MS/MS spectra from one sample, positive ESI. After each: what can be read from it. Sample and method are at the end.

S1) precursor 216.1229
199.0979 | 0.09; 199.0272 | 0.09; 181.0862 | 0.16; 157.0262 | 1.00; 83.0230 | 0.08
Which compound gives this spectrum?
Ion formula probably C10H18NO4+. A better scan would help confirm this. Some main peaks are unassigned, so the spectrum may be mixed. RT = 98 s

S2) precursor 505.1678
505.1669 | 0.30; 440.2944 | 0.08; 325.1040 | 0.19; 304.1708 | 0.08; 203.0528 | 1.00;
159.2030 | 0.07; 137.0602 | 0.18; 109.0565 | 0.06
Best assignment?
Tentatively Hovetrichoside A, COc1cc(C(CO)C(OC2OC(CO)C(O)C(O)C2O)c2ccc(O)c(OC)c2)ccc1O or a related isomer (C23H30O11, [M+Na]+). Estimated probability 0.59. RT = 102 s.
Possible structures for C23H30O11 [M+Na]+ (probability): Hovetrichoside A, COc1cc(C(CO)C(OC2OC(CO)C(O)C(O)C2O)c2ccc(O)c(OC)c2)ccc1O: 0.59; not listed: 0.41
Annotated peaks: 505.1669 = precursor; 325.1040 = C17H18NaO5+; 203.0528 = C6H12NaO6+; 137.0602 = C8H9O2+

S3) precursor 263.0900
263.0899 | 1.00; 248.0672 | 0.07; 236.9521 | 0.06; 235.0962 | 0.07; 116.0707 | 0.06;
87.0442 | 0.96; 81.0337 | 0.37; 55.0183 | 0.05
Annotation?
By mass alone: 116.0707 C5H10NO2+, 87.0442 C4H7O2+, 81.0337 C5H5O+, 55.0183 C3H3O+. RT = 111 s

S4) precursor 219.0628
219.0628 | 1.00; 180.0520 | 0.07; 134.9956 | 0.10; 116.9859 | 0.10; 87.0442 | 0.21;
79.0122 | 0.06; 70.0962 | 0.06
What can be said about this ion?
C10H12NaO4+; most likely C10H12O4 as [M+Na]+. No structure assigned. RT = 111 s

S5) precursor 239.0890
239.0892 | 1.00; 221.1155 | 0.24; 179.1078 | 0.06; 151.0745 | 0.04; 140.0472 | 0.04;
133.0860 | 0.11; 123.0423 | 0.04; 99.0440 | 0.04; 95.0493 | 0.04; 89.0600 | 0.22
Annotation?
C10H16NaO5+; most likely C10H16O5 as [M+Na]+. No structure assigned. A better scan would help confirm this. Estimated probability 0.87. RT = 112 s.
Annotated peaks: 239.0892 = precursor; 151.0745 = C9H11O2+; 140.0472 = C7H8O3+•; 133.0860 = C6H13O3+; 123.0423 = C5H8NaO2+; 99.0440 = C5H7O2+; 95.0493 = C6H7O+; 89.0600 = C4H9O2+

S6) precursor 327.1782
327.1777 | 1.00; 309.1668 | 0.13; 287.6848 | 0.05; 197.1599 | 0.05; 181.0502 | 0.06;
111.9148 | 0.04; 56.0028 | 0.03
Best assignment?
Ion formula probably C15H28NaO6+. A better scan would help confirm this. RT = 113 s

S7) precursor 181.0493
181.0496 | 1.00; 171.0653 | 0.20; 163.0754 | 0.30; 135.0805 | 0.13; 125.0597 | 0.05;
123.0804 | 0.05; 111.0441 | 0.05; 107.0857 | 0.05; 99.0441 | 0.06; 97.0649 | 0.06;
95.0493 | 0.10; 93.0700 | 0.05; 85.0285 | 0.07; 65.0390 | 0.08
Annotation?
The ion is C9H9O4+. RT = 115 s

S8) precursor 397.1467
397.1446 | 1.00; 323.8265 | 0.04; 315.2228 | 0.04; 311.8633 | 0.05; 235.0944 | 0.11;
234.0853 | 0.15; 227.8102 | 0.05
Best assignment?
Ion formula probably C17H26NaO9+. Estimated probability 0.83. RT = 116 s.
Possible structures for C17H26O9 [M+Na]+ (probability): Dihydrosyringin, COc1cc(CCCO)cc(OC)c1OC1OC(CO)C(O)C(O)C1O: 0.12; CCC(O)c1cc(OC)c(OC2OC(CO)C(O)C(O)C2O)c(OC)c1: 0.06; not listed: 0.82
Annotated peaks: 397.1446 = precursor; 235.0944 = C11H16NaO4+; 234.0853 = C11H15NaO4+•

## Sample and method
Source: Homo sapiens
Instrument: Q Exactive
Run details: clinical group: Staphylococcus aureus device infection; method: C18 reverse phase, positive ESI, Q Exactive; treatment: bacteriophage therapy with antibiotics; extract: ethanol-water (1:1); material: nasal cavity swab
Project: Bacteriophage
